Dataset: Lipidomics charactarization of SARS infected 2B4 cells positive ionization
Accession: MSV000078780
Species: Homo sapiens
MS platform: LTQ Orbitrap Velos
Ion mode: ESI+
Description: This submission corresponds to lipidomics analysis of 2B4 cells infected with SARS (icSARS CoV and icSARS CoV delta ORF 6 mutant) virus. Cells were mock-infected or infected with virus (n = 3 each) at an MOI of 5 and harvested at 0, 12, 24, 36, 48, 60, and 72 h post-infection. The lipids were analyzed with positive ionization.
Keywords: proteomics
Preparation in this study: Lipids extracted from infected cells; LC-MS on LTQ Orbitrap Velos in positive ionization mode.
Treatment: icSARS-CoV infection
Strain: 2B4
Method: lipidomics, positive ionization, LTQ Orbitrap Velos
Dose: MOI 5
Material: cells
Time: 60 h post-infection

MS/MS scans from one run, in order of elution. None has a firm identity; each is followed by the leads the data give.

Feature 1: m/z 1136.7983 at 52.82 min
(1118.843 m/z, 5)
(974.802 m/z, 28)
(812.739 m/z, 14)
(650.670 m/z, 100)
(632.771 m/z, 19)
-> Tentatively iGb3Cer d18:0/24:1, CCCCCCCCC=CCCCCCCCCCCCCCC(=O)NC(COC1OC(CO)C(OC2OC(CO)C(O)C(OC3OC(CO)C(O)C(O)C3O)C2O)C(O)C1O)C(O)CCCCCCCCCCCCCCC or a related isomer (C60H113NO18, [M+H]+). This scan alone may not settle the call.
Structure candidates for C60H113NO18 [M+H]+, most likely first: CCCCCCCCCCCCCC=CC(O)C(COC1OC(CO)C(OC2OC(CO)C(OC3OC(CO)C(O)C(O)C3O)C(O)C2O)C(O)C1O)NC(=O)CCCCCCCCCCCCCCCCCCCCCCC (19%) | Gb3Cer d18:0/24:1, CCCCCCCCC=CCCCCCCCCCCCCCC(=O)NC(COC1OC(CO)C(OC2OC(CO)C(OC3OC(CO)C(O)C(O)C3O)C(O)C2O)C(O)C1O)C(O)CCCCCCCCCCCCCCC (5%) | CCCCCCCCCCCCCC=CC(O)C(COC1OC(CO)C(O)C(OC2OC(CO)C(O)C(O)C2O)C1OC1OC(CO)C(O)C(O)C1O)NC(=O)CCCCCCCCCCCCCCCCCCCCCCC (4%) | iGb3Cer d18:0/24:1, CCCCCCCCC=CCCCCCCCCCCCCCC(=O)NC(COC1OC(CO)C(OC2OC(CO)C(O)C(OC3OC(CO)C(O)C(O)C3O)C2O)C(O)C1O)C(O)CCCCCCCCCCCCCCC (4%) | not listed (68%)
Annotated peaks: 650.670 = C47H86+• | 812.739 = C57H96O2+•

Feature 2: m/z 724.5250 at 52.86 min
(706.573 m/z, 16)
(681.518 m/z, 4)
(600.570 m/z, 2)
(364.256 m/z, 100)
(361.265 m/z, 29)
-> Tentative composition C41H75NO7P+. Much of the strong signal is not assigned to this ion.

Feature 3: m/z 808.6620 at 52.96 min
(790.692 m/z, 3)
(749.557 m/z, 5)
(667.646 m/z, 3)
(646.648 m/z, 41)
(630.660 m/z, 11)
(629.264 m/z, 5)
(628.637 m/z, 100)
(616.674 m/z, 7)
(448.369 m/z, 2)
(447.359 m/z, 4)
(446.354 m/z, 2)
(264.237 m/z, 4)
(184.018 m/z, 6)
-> C48H90NO8+; most likely C48H89NO8 as [M+H]+. No structure assigned. This scan alone may not settle the call.
Annotated peaks: 616.674 = C43H86N+ (loss of C5H4O8) | 628.637 = C43H82NO+ (loss of C5H8O7) | 646.648 = C43H84NO2+ (loss of C5H6O6)

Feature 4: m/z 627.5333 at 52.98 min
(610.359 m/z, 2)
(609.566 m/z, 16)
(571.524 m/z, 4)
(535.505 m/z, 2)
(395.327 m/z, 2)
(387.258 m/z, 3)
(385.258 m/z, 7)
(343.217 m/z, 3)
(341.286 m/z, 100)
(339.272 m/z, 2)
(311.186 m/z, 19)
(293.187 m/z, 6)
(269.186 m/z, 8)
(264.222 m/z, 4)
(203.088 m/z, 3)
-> Tentative composition C41H71O4+. This scan alone may not settle the call.

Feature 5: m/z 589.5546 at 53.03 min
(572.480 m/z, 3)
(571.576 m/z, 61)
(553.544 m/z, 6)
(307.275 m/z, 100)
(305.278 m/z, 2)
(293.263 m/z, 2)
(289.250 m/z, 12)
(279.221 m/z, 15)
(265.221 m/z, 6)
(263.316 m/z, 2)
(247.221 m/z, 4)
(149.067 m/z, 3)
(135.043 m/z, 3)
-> Ion formula C39H73O3+; adduct and structure open. This scan alone may not settle the call. Much of the strong signal is not assigned to this ion.

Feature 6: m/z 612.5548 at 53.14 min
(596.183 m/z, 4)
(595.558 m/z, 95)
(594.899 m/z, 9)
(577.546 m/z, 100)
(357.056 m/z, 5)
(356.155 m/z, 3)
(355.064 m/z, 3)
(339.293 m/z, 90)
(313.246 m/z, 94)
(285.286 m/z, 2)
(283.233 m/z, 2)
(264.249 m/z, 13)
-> Tentative composition C37H74NO5+.

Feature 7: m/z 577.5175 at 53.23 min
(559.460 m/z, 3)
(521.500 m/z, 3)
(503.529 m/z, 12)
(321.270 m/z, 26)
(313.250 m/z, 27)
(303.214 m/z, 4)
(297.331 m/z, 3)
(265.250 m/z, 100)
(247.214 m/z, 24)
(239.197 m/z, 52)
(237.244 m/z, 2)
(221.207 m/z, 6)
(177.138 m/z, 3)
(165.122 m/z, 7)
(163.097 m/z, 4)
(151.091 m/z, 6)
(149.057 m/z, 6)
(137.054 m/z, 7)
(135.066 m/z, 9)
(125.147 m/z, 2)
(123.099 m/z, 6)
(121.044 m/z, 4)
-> Ion formula C37H69O4+; adduct and structure open. This scan alone may not settle the call. Much of the strong signal is not assigned to this ion.

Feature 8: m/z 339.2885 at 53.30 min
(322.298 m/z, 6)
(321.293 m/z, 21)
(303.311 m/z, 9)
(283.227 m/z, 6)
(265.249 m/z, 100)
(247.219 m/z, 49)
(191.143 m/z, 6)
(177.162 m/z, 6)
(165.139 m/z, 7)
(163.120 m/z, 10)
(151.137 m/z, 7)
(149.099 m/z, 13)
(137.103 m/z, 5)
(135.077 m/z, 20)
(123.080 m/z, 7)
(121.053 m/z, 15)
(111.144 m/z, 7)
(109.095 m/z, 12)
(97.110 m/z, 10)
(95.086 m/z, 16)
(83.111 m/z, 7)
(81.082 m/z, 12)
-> Tentative composition C21H39O3+. May be an in-source fragment. Much of the strong signal is not assigned to this ion.
